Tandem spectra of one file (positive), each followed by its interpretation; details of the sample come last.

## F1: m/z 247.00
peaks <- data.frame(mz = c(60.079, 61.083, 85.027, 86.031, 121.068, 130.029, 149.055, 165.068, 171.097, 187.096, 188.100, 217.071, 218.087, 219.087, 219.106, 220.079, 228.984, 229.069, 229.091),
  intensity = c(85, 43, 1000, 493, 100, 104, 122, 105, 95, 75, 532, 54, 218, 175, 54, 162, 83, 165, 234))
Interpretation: Likely inorganic or metal-containing ion. A better scan would help confirm this. RT = 5.0 min

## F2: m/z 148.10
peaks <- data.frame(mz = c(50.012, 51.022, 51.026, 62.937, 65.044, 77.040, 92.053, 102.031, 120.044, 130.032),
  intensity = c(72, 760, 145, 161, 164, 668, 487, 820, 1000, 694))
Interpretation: Likely inorganic or metal-containing ion. A better scan would help confirm this. RT = 4.9 min

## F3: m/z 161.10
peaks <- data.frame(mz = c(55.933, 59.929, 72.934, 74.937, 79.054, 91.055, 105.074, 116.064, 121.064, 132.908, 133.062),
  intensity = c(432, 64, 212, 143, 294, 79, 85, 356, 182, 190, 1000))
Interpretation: Likely inorganic or metal-containing ion. A better scan would help confirm this. RT = 4.9 min

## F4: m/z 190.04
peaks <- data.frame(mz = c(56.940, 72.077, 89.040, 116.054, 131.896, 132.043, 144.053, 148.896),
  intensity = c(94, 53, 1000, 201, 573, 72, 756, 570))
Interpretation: Likely inorganic or metal-containing ion. A better scan would help confirm this. RT = 5.0 min

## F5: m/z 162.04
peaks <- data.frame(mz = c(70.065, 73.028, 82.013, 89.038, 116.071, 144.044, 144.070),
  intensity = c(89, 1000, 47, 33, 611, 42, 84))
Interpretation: Not annotated. RT = 5.0 min

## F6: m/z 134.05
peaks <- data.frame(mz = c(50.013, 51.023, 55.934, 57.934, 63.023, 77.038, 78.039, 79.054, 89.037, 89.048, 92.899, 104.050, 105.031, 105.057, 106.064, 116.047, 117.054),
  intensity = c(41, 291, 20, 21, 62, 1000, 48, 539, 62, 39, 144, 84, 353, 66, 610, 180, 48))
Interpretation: Likely inorganic or metal-containing ion. A better scan would help confirm this. RT = 5.0 min

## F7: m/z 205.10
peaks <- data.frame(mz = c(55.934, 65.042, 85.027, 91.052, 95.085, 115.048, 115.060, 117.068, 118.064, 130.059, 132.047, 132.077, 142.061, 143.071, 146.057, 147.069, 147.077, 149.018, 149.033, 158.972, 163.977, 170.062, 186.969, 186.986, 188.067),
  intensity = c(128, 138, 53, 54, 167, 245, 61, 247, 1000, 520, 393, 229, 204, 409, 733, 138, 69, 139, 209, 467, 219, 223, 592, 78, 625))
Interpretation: Low-mass fragments fit 95.085 C7H11+. The spectrum may be mixed. RT = 4.9 min

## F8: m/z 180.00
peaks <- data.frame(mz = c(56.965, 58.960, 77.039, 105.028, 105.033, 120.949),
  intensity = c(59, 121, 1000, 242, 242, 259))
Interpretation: Likely inorganic or metal-containing ion. A better scan would help confirm this. RT = 5.0 min

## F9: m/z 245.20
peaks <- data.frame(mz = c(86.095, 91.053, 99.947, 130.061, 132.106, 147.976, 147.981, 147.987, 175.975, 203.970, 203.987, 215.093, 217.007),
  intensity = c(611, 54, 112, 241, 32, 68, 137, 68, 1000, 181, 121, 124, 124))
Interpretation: Likely inorganic or metal-containing ion. A better scan would help confirm this. RT = 5.0 min

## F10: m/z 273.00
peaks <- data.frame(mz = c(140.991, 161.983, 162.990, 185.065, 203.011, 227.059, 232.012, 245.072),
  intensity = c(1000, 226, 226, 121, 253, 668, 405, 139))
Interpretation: Likely inorganic or metal-containing ion. A better scan would help confirm this. RT = 5.0 min

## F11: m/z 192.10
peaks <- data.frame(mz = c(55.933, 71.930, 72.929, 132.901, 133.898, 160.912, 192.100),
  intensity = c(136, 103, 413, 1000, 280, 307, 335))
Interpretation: Likely inorganic or metal-containing ion. A better scan would help confirm this. RT = 4.9 min

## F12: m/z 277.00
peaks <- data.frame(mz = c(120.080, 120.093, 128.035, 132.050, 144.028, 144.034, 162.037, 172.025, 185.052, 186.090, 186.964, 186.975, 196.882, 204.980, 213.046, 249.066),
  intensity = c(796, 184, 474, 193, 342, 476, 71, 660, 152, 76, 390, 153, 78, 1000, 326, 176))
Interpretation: Likely inorganic or metal-containing ion. A better scan would help confirm this. RT = 5.0 min

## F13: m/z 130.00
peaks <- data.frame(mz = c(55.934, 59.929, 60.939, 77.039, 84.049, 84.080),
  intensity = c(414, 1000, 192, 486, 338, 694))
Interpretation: Likely inorganic or metal-containing ion. A better scan would help confirm this. RT = 5.0 min

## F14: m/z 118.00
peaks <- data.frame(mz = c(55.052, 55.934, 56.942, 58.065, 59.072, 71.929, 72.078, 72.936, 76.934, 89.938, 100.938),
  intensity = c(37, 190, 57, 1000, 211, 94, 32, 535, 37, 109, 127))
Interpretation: Likely inorganic or metal-containing ion. RT = 4.9 min

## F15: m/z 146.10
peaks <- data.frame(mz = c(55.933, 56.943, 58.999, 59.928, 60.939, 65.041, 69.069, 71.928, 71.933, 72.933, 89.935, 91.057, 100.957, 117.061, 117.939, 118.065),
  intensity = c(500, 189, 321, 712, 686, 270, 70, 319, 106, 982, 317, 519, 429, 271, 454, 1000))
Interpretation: Likely inorganic or metal-containing ion. A better scan would help confirm this. RT = 4.9 min

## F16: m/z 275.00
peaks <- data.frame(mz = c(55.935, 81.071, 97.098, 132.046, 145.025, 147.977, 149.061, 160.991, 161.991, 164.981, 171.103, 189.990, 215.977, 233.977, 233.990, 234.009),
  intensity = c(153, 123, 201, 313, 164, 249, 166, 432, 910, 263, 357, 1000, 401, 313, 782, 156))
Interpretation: Likely inorganic or metal-containing ion. A better scan would help confirm this. RT = 5.0 min

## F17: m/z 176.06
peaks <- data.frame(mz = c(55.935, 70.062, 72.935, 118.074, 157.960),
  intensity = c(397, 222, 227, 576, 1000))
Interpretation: Likely inorganic or metal-containing ion. A better scan would help confirm this. RT = 5.0 min

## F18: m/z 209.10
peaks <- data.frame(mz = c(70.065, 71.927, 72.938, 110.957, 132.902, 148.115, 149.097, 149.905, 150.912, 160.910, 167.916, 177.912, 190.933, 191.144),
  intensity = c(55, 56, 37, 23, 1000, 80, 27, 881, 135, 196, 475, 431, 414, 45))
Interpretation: Likely inorganic or metal-containing ion. RT = 5.0 min

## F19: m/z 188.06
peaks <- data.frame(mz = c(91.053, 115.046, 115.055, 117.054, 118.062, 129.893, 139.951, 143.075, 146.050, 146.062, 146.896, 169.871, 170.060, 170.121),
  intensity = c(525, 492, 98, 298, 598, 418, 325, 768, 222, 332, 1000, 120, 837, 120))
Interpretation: Likely inorganic or metal-containing ion. A better scan would help confirm this. RT = 5.0 min

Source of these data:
Organism: Mus musculus
MS platform: ABI Sciex 5600 TripleTOF
Genotype: wild type
Material: serum
Treatment: none (chow diet)
Title: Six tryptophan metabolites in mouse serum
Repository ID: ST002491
